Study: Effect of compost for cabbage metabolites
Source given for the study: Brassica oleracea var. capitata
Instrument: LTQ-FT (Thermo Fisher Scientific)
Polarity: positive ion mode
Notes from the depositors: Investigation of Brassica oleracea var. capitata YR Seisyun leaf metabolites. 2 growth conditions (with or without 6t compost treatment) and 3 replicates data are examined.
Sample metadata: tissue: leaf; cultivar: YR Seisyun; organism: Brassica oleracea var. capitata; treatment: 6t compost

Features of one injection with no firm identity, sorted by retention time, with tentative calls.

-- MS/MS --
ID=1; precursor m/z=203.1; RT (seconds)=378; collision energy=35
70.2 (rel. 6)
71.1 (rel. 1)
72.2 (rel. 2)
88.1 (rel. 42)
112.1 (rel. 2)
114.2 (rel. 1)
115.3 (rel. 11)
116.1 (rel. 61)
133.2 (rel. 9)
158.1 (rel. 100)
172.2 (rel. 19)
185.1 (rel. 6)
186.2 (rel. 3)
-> Tentative composition C8H19N4O2+. This spectrum alone may not be enough to confirm it.

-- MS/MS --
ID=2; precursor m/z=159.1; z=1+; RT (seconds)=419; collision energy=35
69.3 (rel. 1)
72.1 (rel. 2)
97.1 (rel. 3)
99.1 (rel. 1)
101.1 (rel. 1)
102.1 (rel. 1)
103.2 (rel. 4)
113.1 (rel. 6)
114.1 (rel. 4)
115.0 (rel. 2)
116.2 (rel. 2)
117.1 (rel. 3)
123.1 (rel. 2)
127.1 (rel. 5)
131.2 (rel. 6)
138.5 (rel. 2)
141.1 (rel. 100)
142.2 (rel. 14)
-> Tentative composition C7H15N2O2+. This spectrum alone may not be enough to confirm it.

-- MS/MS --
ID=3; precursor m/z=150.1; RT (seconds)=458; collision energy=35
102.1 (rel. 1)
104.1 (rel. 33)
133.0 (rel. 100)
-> Tentative composition C5H12NO2S+. This spectrum alone may not be enough to confirm it.

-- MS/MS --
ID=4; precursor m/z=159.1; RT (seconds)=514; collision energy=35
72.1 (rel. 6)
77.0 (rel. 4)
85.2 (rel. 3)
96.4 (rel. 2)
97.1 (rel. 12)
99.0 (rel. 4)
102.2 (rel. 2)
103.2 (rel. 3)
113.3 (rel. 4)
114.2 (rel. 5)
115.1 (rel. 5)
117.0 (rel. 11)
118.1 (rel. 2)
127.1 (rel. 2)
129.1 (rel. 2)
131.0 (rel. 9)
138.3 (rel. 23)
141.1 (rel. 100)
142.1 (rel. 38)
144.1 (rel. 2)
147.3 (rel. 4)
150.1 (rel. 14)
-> Tentative composition C7H15N2O2+. This spectrum alone may not be enough to confirm it.
Structure candidates for C7H14N2O2 [M+H]+, most likely first: 12% CC(=N)NC(C(=O)O)C(C)C (in silico); 88% not listed

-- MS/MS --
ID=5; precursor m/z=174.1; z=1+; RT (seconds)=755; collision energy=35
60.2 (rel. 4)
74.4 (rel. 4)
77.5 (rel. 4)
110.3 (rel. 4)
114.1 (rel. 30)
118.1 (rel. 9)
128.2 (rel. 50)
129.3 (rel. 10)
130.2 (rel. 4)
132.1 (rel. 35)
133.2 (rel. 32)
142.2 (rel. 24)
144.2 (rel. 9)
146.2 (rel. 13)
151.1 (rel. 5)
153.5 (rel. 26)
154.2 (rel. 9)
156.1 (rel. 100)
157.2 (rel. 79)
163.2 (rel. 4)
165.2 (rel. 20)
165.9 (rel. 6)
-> Tentative composition C9H20NS+. This spectrum alone may not be enough to confirm it.

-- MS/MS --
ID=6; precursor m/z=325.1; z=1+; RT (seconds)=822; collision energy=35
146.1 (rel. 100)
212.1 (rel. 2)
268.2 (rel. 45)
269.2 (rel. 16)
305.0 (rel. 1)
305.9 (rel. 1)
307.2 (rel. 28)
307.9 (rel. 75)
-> Tentative composition C15H21N2O6+. This spectrum alone may not be enough to confirm it.

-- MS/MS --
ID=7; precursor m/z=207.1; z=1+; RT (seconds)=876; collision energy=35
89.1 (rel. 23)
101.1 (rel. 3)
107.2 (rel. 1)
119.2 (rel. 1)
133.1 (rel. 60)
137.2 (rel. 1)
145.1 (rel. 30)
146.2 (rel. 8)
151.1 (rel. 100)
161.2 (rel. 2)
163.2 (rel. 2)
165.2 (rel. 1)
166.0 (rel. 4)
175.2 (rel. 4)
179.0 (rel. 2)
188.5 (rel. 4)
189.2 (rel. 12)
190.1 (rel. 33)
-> Tentative composition C11H15N2O2+. This spectrum alone may not be enough to confirm it.

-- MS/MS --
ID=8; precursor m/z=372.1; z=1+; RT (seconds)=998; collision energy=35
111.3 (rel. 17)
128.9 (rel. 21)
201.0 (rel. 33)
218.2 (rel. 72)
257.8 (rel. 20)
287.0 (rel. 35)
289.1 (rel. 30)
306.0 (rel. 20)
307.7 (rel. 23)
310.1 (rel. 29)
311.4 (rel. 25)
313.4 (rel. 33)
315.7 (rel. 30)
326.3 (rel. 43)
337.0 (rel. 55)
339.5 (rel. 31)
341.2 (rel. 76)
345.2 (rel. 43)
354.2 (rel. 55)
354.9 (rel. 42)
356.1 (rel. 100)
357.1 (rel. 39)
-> Tentative composition C16H22NO9+. This spectrum alone may not be enough to confirm it.

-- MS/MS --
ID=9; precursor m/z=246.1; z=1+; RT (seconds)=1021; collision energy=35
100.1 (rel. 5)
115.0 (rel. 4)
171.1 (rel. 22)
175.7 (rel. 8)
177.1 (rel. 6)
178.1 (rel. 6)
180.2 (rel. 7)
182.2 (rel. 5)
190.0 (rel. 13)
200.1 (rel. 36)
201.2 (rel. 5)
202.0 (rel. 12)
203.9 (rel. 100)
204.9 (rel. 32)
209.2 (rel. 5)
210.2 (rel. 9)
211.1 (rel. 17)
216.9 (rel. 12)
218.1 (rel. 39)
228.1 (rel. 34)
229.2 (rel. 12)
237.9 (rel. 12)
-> Tentative composition C13H16N3O2+. This spectrum alone may not be enough to confirm it.

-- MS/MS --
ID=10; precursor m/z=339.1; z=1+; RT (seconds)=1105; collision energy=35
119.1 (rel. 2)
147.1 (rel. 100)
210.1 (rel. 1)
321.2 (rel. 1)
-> Tentative composition C16H19O8+. This spectrum alone may not be enough to confirm it.

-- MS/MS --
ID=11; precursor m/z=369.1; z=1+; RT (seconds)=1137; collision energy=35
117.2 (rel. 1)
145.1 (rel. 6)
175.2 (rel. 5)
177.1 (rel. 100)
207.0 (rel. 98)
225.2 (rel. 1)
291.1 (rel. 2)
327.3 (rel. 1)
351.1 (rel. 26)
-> Tentative composition C17H21O9+. This spectrum alone may not be enough to confirm it.

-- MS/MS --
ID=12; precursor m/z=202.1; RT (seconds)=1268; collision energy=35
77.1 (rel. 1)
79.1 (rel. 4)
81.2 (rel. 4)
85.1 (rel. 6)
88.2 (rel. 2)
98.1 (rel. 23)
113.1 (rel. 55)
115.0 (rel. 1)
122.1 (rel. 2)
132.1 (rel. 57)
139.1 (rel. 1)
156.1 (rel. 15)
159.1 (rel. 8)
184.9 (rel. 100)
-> Tentative composition C9H16NO2S+. This spectrum alone may not be enough to confirm it.

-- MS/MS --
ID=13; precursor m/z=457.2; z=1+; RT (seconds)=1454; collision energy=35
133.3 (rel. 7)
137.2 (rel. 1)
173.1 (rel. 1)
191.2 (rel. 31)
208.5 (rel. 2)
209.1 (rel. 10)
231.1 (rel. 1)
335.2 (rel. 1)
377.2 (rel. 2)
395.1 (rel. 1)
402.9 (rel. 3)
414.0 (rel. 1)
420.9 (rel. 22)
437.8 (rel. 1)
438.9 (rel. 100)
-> Tentative composition C22H33O10+. This spectrum alone may not be enough to confirm it.

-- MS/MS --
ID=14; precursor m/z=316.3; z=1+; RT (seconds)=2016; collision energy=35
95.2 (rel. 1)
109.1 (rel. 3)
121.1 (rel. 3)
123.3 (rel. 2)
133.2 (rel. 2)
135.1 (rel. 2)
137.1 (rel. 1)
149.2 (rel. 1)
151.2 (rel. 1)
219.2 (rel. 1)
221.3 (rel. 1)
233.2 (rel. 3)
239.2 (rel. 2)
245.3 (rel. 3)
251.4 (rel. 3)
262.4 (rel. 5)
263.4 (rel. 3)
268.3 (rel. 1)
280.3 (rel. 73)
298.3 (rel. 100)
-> Tentative composition C18H38NO3+. This spectrum alone may not be enough to confirm it.

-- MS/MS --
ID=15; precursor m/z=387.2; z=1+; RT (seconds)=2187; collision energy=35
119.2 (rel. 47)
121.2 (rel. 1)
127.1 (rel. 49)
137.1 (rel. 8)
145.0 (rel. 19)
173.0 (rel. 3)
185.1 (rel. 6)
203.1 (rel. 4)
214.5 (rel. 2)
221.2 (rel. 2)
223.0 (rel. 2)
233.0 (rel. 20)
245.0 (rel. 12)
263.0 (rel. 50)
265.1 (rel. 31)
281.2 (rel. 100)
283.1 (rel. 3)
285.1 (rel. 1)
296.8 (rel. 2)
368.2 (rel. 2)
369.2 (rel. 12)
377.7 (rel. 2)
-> Tentative composition C22H27O6+. This spectrum alone may not be enough to confirm it.
